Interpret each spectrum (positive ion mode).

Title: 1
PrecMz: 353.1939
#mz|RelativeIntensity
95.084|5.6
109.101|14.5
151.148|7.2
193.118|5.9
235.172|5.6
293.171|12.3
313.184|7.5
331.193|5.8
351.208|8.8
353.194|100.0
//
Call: Ion formula probably C17H30NaO6+. Retention 333 s.

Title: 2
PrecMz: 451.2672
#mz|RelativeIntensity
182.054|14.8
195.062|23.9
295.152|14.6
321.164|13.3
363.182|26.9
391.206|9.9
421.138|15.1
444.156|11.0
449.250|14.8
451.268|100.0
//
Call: No confident match or formula. Retention 333 s.

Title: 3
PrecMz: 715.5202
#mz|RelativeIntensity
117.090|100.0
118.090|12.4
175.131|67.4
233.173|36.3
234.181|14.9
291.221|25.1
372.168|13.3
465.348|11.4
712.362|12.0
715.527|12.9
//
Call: Ion formula probably C36H75O13+. This scan alone may not settle the call. Retention 334 s.

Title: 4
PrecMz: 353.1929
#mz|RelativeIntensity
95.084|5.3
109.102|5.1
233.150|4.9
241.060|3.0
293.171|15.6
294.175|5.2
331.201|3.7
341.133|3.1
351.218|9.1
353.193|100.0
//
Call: Ion formula probably C17H30NaO6+. Retention 335 s.

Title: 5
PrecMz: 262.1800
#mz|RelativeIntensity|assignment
170.125|1.9|
172.073|2.4|
173.089|1.7|
186.091|2.2|
214.119|2.1|
229.146|42.7|C15H19NO+•
230.147|5.3|
244.170|39.7|C16H22NO+
245.174|9.6|
262.180|100.0|C16H24NO2+ (precursor)
//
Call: Ion formula probably C16H24NO2+. This scan alone may not settle the call. (p = 0.90). Retention 335 s.

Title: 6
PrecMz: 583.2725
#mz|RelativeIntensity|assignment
117.067|3.4|
131.085|3.6|C10H11+
135.115|3.3|
201.163|27.6|C15H21+
219.174|3.7|C15H23O+
403.208|5.3|C21H32NaO6+
463.229|11.7|C23H36NaO8+
523.250|26.4|C25H40NaO10+
581.293|7.3|
583.273|100.0|C27H44NaO12+ (precursor)
//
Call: Likely formula C27H44O12 ([M+Na]+, ion C27H44NaO12+). (p = 0.71). Retention 335 s.

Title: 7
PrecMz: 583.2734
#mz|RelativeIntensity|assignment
145.101|6.7|C11H13+
201.162|30.7|
202.167|10.7|
403.211|6.3|C21H32NaO6+
463.234|13.2|C25H35O8+
464.237|9.9|
523.252|25.3|
524.249|6.5|
581.291|6.2|
583.274|100.0|C27H44NaO12+ (precursor)
//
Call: Likely formula C27H44O12 ([M+Na]+, ion C27H44NaO12+). (p = 0.72). Retention 336 s.

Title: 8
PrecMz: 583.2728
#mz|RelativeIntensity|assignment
145.101|3.9|C11H13+
199.170|3.1|C12H23O2+
201.164|13.3|C15H21+
343.192|2.9|
463.231|7.5|
464.243|3.2|
523.252|9.8|
524.255|5.0|C25H41NaO10+•
581.293|7.1|
583.273|100.0|C27H44NaO12+ (precursor)
//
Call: Likely formula C27H44O12 ([M+Na]+, ion C27H44NaO12+). (p = 0.72). Retention 336 s.

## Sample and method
Organism: Homo sapiens
Mass spectrometer: maXis
Study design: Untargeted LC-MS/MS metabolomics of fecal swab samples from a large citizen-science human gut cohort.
Material: feces
Clinical group: unhealthy (not otherwise specified)
Extract: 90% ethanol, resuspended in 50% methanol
Project: AmericanGut3K dataset
